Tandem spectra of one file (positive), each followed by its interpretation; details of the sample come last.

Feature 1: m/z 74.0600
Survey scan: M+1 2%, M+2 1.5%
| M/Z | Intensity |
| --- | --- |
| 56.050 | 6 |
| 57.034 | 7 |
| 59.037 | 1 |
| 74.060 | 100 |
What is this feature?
Fragments: 57.034 C3H5O+, 56.050 C3H6N+. Likely formula C3H7NO ([M+H]+, ion C3H8NO+). (p = 0.98). Observed at 2636 s.
Structure candidates for C3H7NO [M+H]+, most likely first: 0.37 Propanamide, CCC(N)=O | 0.20 Aminoacetone, CC(=O)CN | 0.43 none of these

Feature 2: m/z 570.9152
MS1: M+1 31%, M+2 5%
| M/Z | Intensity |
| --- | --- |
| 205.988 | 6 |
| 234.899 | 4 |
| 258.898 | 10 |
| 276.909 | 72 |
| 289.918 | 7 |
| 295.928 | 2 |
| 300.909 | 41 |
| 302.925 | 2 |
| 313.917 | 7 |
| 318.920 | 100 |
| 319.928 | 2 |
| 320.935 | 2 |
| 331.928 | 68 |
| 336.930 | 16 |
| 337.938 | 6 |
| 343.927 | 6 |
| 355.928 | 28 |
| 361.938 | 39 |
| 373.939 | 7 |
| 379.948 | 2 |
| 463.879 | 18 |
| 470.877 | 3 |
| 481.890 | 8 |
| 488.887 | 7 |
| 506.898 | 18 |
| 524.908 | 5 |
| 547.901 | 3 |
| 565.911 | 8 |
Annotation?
Reads as inorganic or metal-containing ion. (p = 0.80). Observed at 2615 s.

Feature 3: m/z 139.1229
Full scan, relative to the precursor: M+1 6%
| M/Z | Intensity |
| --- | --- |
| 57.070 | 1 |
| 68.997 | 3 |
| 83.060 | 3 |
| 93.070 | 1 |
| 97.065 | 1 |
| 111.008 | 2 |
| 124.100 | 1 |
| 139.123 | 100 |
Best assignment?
Fragment formulas: 93.070 C7H9+, 83.060 C4H7N2+, 57.070 C4H9+. Ion formula probably C8H15N2+. Observed at 2596 s.

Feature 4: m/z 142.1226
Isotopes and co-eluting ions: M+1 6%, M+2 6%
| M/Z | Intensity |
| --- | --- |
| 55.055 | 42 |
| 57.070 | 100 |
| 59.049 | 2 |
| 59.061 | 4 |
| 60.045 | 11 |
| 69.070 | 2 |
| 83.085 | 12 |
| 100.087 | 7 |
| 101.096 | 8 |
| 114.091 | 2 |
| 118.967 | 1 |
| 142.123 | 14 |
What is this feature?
Main product ions: 83.085 C6H11+, 57.070 C4H9+, 55.055 C4H7+. Ion formula probably C8H16NO+. (p = 0.80). Observed at 2632 s.

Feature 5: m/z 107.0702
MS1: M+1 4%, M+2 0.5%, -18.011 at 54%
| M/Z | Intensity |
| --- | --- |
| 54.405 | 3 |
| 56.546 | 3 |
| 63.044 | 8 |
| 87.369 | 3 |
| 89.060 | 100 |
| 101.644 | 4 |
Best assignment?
Peaks explained: 89.060 C4H9O2+, 63.044 C2H7O2+. Likely Diethylene glycol, OCCOCCO (C4H10O3, [M+H]+). Likely class: Organooxygen compounds. (p = 0.71). Observed at 2595 s.
Structure candidates for C4H10O3 [M+H]+, most likely first: 0.71 Diethylene glycol, OCCOCCO | 0.29 none of these

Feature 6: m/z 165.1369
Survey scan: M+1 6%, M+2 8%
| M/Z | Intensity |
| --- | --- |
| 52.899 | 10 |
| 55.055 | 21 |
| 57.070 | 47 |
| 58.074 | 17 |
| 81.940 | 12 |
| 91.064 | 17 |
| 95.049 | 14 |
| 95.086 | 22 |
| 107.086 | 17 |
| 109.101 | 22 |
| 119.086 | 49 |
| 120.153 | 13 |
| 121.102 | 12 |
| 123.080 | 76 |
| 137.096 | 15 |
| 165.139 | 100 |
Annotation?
By mass alone: 109.101 C8H13+, 95.086 C7H11+, 57.070 C4H9+. Observed at 2619 s.

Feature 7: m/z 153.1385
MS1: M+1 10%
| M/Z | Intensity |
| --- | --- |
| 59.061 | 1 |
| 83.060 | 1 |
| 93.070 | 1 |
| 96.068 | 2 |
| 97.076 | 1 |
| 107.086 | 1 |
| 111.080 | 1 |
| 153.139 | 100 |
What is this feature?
Main product ions: 107.086 C8H11+, 97.076 C5H9N2+, 93.070 C7H9+, 83.060 C4H7N2+, 59.061 C2H7N2+. Ion formula probably C9H17N2+. (p = 0.71). Observed at 2600 s.

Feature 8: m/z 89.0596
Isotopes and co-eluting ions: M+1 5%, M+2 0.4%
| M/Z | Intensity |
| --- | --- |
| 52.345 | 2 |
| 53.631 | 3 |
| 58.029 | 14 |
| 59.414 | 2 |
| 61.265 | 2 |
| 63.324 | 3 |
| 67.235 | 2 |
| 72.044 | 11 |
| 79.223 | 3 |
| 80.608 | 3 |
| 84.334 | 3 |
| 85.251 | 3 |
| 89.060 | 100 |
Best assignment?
Ion formula C4H9O2+; adduct and structure open. Possibly formed in the source. Observed at 2598 s.

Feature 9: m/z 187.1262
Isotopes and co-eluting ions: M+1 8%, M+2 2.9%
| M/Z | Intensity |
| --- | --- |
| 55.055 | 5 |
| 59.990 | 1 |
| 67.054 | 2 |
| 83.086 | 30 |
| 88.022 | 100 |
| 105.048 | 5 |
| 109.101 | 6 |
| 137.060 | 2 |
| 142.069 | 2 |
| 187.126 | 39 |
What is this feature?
Likely 3-cyclohexyl-1,1-dimethylthiourea, CN(C)C(=S)NC1CCCCC1 (C9H18N2S, [M+H]+). (p = 0.75). Observed at 2595 s.
Structure candidates for C9H18N2S [M+H]+, most likely first: 0.75 3-cyclohexyl-1,1-dimethylthiourea, CN(C)C(=S)NC1CCCCC1 | 0.25 none of these

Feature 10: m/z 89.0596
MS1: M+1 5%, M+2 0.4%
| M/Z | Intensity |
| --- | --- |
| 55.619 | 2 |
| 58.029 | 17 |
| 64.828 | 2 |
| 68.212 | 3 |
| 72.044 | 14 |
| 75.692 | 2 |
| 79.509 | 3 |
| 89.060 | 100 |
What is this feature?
Ion formula C4H9O2+; adduct and structure open. Possibly formed in the source. Observed at 2620 s.

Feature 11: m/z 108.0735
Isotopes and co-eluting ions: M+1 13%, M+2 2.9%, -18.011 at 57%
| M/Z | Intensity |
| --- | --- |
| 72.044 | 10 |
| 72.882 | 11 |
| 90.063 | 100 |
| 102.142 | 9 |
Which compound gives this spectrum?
Ion formula probably C4H11O3+. What was isolated is the M+1 isotope of that ion. Observed at 2594 s.

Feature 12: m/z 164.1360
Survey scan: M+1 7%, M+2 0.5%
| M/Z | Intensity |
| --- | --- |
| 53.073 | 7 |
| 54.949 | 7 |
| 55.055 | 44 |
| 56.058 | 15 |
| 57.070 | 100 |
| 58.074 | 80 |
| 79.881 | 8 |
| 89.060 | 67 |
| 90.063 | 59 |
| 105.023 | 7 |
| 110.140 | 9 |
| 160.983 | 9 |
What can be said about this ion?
No confident match or formula. Observed at 2598 s.

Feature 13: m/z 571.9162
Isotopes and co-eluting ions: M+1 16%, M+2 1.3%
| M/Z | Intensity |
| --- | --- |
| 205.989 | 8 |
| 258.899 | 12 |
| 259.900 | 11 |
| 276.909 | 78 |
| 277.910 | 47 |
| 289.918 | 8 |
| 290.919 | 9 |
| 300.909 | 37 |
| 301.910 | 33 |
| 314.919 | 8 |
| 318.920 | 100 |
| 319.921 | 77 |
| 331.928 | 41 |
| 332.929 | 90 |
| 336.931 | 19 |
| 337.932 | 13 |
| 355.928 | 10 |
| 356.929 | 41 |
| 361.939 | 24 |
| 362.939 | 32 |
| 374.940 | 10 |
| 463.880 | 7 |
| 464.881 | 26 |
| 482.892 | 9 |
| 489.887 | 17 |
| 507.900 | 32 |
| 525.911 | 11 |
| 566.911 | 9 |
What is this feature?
Reads as inorganic or metal-containing ion. (p = 0.80). Observed at 2629 s.

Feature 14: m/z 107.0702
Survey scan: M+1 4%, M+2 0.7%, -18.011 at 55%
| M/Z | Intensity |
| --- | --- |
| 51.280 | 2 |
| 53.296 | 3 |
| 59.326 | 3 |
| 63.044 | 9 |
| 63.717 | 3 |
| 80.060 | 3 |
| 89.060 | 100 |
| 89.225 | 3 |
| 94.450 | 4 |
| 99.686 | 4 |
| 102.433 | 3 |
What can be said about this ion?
Fragments: 89.060 C4H9O2+, 63.044 C2H7O2+. Ion formula C4H11O3+; adduct and structure open. (p = 1.00). Observed at 2603 s.
Structure candidates for C4H10O3 [M+H]+, most likely first: 0.30 Diethylene glycol, OCCOCCO | 0.09 1,2,4-Butanetriol, OCCC(O)CO | 0.04 3-methoxypropane-1,2-diol, COCC(O)CO | 0.57 none of these

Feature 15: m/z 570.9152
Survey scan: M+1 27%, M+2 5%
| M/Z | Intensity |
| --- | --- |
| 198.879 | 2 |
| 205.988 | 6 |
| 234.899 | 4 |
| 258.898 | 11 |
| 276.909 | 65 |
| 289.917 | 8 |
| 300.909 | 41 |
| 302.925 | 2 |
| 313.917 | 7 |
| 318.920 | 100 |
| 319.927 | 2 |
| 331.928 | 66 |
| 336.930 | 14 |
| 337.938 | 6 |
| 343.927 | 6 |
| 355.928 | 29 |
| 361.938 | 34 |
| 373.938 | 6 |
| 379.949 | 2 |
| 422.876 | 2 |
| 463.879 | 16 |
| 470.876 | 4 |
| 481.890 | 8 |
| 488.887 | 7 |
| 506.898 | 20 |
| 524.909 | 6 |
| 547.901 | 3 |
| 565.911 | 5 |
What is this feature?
Reads as inorganic or metal-containing ion. (p = 0.80). Observed at 2644 s.

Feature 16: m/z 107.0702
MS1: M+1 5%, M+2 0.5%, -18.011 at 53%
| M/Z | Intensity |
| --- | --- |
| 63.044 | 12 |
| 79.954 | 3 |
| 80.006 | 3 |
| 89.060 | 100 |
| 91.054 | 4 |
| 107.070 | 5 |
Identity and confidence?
Fragment formulas: 89.060 C4H9O2+, 63.044 C2H7O2+. Likely Diethylene glycol, OCCOCCO (C4H10O3, [M+H]+). Likely class: Organooxygen compounds. (p = 0.71). Observed at 2639 s.
Structure candidates for C4H10O3 [M+H]+, most likely first: 0.71 Diethylene glycol, OCCOCCO | 0.29 none of these

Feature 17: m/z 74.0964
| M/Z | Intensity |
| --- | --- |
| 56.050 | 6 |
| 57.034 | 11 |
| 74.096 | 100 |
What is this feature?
Ion formula probably C4H12N+. This scan alone may not settle the call. The spectrum may be mixed. Observed at 2624 s.

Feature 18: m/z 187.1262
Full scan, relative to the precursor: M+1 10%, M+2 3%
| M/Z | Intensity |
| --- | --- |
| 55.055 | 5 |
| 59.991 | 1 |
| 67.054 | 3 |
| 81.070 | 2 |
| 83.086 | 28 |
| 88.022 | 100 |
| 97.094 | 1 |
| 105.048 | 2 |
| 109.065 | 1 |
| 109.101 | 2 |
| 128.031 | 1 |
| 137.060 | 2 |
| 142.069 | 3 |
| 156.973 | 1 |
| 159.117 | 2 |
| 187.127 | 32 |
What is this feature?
Fragments: 88.022 C3H6NS+, 83.086 C6H11+, 55.055 C4H7+. Likely 3-cyclohexyl-1,1-dimethylthiourea, CN(C)C(=S)NC1CCCCC1 (C9H18N2S, [M+H]+). (p = 0.74). Observed at 2628 s.
Structure candidates for C9H18N2S [M+H]+, most likely first: 0.74 3-cyclohexyl-1,1-dimethylthiourea, CN(C)C(=S)NC1CCCCC1 | 0.26 none of these

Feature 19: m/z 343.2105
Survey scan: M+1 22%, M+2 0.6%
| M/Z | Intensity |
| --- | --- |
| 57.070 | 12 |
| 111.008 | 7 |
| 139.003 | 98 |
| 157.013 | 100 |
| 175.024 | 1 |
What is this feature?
Fragments: 157.013 C6H5O5+, 57.070 C4H9+. Tentatively tributyl (Z)-prop-1-ene-1,2,3-tricarboxylate, CCCCOC(=O)C=C(CC(=O)OCCCC)C(=O)OCCCC or a related isomer (C18H30O6, [M+H]+). Likely class: Carboxylic acids and derivatives. (p = 0.53). Observed at 2609 s.

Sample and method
MS platform: Thermo Exactive Plus Orbitrap
Method: HILIC, positive mode
Run type: blank
Dataset: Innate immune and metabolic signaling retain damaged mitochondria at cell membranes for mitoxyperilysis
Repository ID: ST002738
